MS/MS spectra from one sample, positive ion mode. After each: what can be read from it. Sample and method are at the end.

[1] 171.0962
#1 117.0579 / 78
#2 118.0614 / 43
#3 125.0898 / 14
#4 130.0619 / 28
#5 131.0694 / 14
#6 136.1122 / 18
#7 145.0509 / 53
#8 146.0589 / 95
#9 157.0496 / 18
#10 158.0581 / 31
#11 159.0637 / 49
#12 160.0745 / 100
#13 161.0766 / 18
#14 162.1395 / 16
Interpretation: Precursor loses CH2O2 to 125.0898. No formula scored well. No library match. tR 103 s.

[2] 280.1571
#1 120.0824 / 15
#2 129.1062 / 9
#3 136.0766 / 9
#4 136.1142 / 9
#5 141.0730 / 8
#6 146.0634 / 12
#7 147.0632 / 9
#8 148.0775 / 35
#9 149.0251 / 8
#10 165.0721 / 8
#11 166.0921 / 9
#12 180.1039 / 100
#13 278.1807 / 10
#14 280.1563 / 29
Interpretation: The ion is C15H22NO4+. A better scan would help confirm this. (p = 0.92). tR 167 s.
Annotated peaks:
  120.0824 = C8H10N+
  136.0766 = C8H10NO+
  148.0775 = C9H10NO+
  149.0251 = C8H5O3+
  180.1039 = C10H14NO2+
  280.1563 = C15H22NO4+ (precursor)

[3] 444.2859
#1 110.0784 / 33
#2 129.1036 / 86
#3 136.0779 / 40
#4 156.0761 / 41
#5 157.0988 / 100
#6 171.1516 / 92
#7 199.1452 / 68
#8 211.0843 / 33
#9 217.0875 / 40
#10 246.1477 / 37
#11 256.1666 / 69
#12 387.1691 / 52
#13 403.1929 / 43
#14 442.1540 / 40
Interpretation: Likely formula C20H37N5O6 ([M+H]+, ion C20H38N5O6+). A better scan would help confirm this. (p = 0.75). tR 160 s.
Annotated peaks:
  129.1036 = C6H13N2O+
  156.0761 = C6H10N3O2+
  157.0988 = C7H13N2O2+
  199.1452 = C10H19N2O2+
  217.0875 = C13H13O3+
  246.1477 = C10H20N3O4+
  256.1666 = C12H22N3O3+
Candidates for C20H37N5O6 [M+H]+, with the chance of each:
  CC(NC(=O)C(NC(=O)C(N)C(C)C)C(C)C)C(=O)NCC(=O)NC(C(=O)O)C(C)C (in silico): 0.14
  other: 0.86

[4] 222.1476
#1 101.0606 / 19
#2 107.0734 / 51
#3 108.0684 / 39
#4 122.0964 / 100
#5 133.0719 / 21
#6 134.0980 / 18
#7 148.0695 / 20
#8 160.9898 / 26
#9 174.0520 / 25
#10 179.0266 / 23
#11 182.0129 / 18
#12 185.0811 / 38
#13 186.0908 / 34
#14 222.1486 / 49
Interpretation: Best ion formula, uncertain: C13H20NO2+. A better scan would help confirm this. Some main peaks are unassigned, so the spectrum may be mixed. tR 87 s.

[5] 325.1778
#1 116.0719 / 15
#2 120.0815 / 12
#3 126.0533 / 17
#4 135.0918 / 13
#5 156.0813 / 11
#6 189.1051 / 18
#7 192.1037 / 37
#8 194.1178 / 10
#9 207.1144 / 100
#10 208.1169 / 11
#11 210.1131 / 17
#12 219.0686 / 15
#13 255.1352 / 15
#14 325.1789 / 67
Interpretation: Best ion formula, uncertain: C16H25N2O5+. A better scan would help confirm this. (p = 0.76). tR 153 s.
Annotated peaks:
  116.0719 = C5H10NO2+
  120.0815 = C8H10N+
  126.0533 = C6H8NO2+
  135.0918 = C8H11N2+
  156.0813 = C11H10N+
  192.1037 = C11H14NO2+
  194.1178 = C11H16NO2+
  207.1144 = C11H15N2O2+
  210.1131 = C11H16NO3+
  255.1352 = C12H19N2O4+
  325.1789 = C16H25N2O5+ (precursor)

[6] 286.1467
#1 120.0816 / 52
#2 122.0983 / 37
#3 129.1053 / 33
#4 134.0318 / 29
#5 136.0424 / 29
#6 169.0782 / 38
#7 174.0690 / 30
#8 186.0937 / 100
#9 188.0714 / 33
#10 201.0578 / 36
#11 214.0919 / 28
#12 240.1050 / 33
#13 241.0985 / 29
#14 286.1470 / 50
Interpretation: Best ion formula, uncertain: C17H20NO3+. A better scan would help confirm this. Some main peaks are unassigned, so the spectrum may be mixed. tR 165 s.

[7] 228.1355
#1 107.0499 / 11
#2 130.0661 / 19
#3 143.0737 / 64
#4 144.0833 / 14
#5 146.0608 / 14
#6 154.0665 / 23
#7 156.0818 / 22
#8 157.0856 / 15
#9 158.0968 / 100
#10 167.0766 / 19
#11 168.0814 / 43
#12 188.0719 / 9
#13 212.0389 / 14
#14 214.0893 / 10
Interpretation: Formula candidates: C15H18NO+, score 0.46. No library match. tR 154 s.

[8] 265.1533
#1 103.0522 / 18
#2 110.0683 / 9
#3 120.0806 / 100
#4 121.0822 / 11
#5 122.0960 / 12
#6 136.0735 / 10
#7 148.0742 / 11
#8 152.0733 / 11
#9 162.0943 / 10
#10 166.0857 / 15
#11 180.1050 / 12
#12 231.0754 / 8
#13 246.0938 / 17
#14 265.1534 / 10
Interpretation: Likely formula C14H20N2O3 ([M+H]+, ion C14H21N2O3+). Likely class: Carboxylic acids and derivatives. (p = 0.71). tR 94 s.
Annotated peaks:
  120.0806 = C8H10N+
  122.0960 = C8H12N+
  148.0742 = C9H10NO+
  166.0857 = C9H12NO2+
  265.1534 = C14H21N2O3+ (precursor)

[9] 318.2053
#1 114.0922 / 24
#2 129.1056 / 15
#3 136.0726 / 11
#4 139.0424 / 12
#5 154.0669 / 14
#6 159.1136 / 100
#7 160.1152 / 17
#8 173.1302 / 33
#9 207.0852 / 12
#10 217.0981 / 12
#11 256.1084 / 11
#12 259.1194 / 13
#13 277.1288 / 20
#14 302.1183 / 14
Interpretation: Best ion formula, uncertain: C19H28NO3+. Some main peaks are unassigned, so the spectrum may be mixed. tR 148 s.

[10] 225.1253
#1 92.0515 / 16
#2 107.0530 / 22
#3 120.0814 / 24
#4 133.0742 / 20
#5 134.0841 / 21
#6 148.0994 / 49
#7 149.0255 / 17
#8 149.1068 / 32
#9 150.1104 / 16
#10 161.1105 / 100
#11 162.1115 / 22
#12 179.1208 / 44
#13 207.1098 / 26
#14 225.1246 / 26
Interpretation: Best ion formula, uncertain: C11H17N2O3+. tR 160 s.

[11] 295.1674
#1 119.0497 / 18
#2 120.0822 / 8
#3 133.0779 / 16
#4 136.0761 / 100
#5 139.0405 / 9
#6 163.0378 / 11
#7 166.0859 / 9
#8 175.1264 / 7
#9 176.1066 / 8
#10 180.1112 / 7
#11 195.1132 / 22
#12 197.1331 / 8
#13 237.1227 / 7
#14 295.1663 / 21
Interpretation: [M+H]+ of C15H22N2O4; a weak lead is H-Tyr-Ile-OH, CCC(C)C(NC(=O)C(N)Cc1ccc(O)cc1)C(=O)O or something close to it. (p = 0.58). tR 143 s.
Annotated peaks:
  119.0497 = C8H7O+
  120.0822 = C8H10N+
  133.0779 = C8H9N2+
  136.0761 = C8H10NO+
  139.0405 = C7H7O3+
  163.0378 = C9H7O3+
  166.0859 = C9H12NO2+
  176.1066 = C11H14NO+
  195.1132 = C10H15N2O2+
  237.1227 = C12H17N2O3+
  295.1663 = C15H23N2O4+ (precursor)
Candidates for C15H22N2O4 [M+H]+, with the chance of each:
  H-Tyr-Ile-OH, CCC(C)C(NC(=O)C(N)Cc1ccc(O)cc1)C(=O)O: 0.08
  H-Tyr-Leu-OH, CC(C)CC(NC(=O)C(N)Cc1ccc(O)cc1)C(=O)O: 0.03
  other: 0.89

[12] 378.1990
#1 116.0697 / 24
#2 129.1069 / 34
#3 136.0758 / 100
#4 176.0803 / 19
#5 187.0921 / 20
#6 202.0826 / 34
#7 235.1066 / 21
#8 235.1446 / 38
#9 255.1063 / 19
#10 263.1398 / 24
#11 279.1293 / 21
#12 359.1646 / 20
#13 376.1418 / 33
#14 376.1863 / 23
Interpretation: Best ion formula, uncertain: C19H28N3O5+. The call may need more than this one scan. (p = 0.63). tR 117 s.
Annotated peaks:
  116.0697 = C5H10NO2+
  136.0758 = C8H10NO+
  176.0803 = C9H10N3O+
  202.0826 = C7H12N3O4+
  235.1066 = C12H15N2O3+
  235.1446 = C13H19N2O2+
  263.1398 = C14H19N2O3+

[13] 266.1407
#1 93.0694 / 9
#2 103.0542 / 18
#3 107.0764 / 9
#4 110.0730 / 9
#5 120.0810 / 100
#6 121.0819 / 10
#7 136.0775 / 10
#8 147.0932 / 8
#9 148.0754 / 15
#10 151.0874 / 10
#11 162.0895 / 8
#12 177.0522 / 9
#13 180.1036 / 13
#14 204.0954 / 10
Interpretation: Best ion formula, uncertain: C14H20NO4+. A better scan would help confirm this. (p = 0.77). tR 96 s.
Annotated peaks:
  93.0694 = C7H9+
  103.0542 = C8H7+
  120.0810 = C8H10N+
  136.0775 = C8H10NO+
  148.0754 = C9H10NO+
  180.1036 = C10H14NO2+

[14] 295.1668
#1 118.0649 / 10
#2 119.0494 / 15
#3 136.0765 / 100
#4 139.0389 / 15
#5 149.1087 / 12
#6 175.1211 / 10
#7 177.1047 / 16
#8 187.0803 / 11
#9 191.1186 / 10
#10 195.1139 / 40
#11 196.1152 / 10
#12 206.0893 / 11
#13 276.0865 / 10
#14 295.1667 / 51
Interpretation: Best ion formula, uncertain: C15H23N2O4+. (p = 0.59). tR 142 s.
Annotated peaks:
  118.0649 = C8H8N+
  119.0494 = C8H7O+
  136.0765 = C8H10NO+
  139.0389 = C7H7O3+
  149.1087 = C9H13N2+
  191.1186 = C11H15N2O+
  195.1139 = C10H15N2O2+
  295.1667 = C15H23N2O4+ (precursor)

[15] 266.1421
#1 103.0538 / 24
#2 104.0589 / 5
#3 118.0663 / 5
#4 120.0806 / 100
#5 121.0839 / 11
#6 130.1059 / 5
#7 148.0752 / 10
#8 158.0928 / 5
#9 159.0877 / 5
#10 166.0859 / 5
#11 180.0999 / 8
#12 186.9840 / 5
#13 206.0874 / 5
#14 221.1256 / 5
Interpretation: Formula candidates: C11H24NO4S+, score 0.21. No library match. tR 108 s.

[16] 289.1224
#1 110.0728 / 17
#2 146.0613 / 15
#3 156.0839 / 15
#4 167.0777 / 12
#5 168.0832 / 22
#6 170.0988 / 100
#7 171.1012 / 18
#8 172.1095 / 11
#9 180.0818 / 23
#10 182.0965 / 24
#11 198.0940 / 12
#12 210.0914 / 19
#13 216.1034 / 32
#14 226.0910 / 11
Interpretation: Formula candidates: C12H21N2O4S+, score 0.31. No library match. tR 171 s.

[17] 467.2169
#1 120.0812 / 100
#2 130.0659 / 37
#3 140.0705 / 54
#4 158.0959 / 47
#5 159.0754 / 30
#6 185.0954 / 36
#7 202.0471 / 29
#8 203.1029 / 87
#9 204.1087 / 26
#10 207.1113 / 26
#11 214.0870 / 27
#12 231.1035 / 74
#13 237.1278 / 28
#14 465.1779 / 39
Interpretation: Formula candidates: C26H31N2O6+, score 0.12. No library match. tR 135 s.

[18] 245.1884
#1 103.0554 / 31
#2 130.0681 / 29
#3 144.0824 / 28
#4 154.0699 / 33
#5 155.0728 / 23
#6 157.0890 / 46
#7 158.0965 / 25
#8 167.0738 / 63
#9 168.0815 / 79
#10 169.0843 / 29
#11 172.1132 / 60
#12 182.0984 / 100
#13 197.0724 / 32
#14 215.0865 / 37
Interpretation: Best ion formula, uncertain: C12H25N2O3+. A better scan would help confirm this. Some main peaks are unassigned, so the spectrum may be mixed. tR 166 s.

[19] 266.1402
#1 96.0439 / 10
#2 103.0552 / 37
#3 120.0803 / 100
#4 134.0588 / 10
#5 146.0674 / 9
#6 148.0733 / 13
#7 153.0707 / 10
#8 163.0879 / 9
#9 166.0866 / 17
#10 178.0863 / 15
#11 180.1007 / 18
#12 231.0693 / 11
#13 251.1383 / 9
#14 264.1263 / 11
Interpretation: Best ion formula, uncertain: C14H20NO4+. Likely class: Carboxylic acids and derivatives. (p = 0.73). tR 91 s.
Annotated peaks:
  96.0439 = C5H6NO+
  103.0552 = C8H7+
  120.0803 = C8H10N+
  134.0588 = C8H8NO+
  153.0707 = C12H9+
  166.0866 = C9H12NO2+
  178.0863 = C10H12NO2+
  180.1007 = C10H14NO2+

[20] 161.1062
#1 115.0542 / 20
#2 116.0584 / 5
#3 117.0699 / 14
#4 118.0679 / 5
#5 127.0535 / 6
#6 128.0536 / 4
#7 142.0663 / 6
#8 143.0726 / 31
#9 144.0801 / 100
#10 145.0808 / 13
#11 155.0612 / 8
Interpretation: [M+H]+ of C10H12N2, probably Tryptamine, NCCc1c[nH]c2ccccc12. A better scan would help confirm this. (p = 0.78). tR 88 s.
Annotated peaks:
  115.0542 = C9H7+
  117.0699 = C9H9+
  144.0801 = C10H10N+
Candidates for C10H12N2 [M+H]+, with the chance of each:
  Tryptamine, NCCc1c[nH]c2ccccc12: 0.78
  other: 0.22

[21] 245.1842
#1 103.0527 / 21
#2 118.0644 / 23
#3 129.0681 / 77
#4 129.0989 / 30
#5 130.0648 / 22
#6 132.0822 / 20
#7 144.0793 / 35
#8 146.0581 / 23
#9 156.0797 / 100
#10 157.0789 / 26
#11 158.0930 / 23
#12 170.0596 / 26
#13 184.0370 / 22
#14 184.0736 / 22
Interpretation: Formula candidates: C12H25N2O3+, score 0.12. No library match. tR 98 s.

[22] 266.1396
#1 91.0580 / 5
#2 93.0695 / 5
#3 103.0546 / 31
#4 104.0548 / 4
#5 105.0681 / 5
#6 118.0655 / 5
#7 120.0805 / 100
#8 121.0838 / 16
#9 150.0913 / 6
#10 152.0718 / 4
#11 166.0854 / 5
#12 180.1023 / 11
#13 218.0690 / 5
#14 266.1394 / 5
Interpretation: Best ion formula, uncertain: C14H20NO4+. (p = 0.80). tR 104 s.
Annotated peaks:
  93.0695 = C7H9+
  103.0546 = C8H7+
  105.0681 = C8H9+
  118.0655 = C8H8N+
  120.0805 = C8H10N+
  150.0913 = C9H12NO+
  152.0718 = C8H10NO2+
  166.0854 = C9H12NO2+
  180.1023 = C10H14NO2+
  266.1394 = C14H20NO4+ (precursor)

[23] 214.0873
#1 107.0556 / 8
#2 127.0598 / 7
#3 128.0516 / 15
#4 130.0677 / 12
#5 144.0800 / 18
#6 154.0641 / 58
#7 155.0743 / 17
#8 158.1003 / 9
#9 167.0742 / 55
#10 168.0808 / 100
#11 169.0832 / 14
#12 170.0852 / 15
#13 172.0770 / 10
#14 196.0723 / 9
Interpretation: Likely formula C13H11NO2 ([M+H]+, ion C13H12NO2+). (p = 0.87). tR 129 s.
Annotated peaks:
  144.0800 = C10H10N+
  154.0641 = C11H8N+
  168.0808 = C12H10N+
  172.0770 = C11H10NO+
Candidates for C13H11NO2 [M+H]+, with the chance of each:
  5-(1H-indol-3-yl)penta-2,4-dienoic acid, O=C(O)C=CC=Cc1c[nH]c2ccccc12: 0.07
  2-(3H-pyrrolo[1,2-a]indol-3-yl)acetic acid, O=C(O)CC1C=Cn2c1cc1ccccc12: 0.05
  other: 0.88

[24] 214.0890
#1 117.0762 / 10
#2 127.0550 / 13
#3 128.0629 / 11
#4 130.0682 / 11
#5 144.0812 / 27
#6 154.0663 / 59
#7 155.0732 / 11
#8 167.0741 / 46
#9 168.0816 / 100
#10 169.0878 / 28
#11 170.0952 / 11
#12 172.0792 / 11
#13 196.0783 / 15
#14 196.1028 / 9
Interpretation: Precursor loses H2O to 196.0783, C2H2O to 172.0792. No formula scored well. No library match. tR 171 s.

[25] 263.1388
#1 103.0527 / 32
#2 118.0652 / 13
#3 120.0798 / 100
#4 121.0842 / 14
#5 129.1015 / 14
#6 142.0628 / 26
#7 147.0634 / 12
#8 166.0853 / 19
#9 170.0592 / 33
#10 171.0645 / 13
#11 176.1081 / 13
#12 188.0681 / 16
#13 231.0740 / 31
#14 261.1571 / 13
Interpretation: Best ion formula, uncertain: C14H19N2O3+. (p = 0.57). tR 91 s.
Annotated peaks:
  103.0527 = C8H7+
  118.0652 = C8H8N+
  120.0798 = C8H10N+
  129.1015 = C6H13N2O+
  166.0853 = C9H12NO2+
  170.0592 = C11H8NO+
  176.1081 = C11H14NO+

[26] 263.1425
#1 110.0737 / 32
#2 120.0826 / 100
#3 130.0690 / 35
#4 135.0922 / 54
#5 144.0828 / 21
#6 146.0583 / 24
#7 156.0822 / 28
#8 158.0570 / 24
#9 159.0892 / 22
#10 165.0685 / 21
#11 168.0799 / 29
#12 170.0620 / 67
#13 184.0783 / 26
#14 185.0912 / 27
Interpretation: Formula candidates: C11H23N2O3S+, score 0.14. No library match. tR 160 s.

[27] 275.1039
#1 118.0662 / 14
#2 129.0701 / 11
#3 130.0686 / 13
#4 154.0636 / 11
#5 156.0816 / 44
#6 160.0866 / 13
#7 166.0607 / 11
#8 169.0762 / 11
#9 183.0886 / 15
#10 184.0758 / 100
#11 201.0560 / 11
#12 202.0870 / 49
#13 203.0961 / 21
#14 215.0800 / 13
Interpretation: Formula candidates: C14H15N2O4+, score 0.26. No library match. tR 136 s.

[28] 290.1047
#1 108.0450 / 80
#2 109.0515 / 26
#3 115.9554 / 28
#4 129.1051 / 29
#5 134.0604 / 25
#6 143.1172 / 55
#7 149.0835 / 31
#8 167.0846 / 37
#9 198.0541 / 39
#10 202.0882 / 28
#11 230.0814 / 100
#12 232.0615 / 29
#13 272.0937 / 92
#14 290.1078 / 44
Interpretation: Best ion formula, uncertain: C15H16NO5+. A better scan would help confirm this. (p = 0.79). tR 129 s.
Annotated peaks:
  108.0450 = C6H6NO+
  134.0604 = C8H8NO+
  167.0846 = C13H11+
  198.0541 = C12H8NO2+
  202.0882 = C12H12NO2+
  230.0814 = C13H12NO3+
  232.0615 = C12H10NO4+
  272.0937 = C15H14NO4+

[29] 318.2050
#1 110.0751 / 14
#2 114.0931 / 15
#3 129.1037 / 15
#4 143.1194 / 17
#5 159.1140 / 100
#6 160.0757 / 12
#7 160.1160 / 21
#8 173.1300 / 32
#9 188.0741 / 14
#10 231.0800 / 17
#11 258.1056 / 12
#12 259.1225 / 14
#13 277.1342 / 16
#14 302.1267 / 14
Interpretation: Best ion formula, uncertain: C19H28NO3+. Some main peaks are unassigned, so the spectrum may be mixed. tR 149 s.

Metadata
Organism: Homo sapiens
Mass spectrometer: maXis
Study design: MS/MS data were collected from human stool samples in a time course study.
Method: maXis instrument, MS/MS
Material: stool
Title: Human Stool Study from Human Stool
Repository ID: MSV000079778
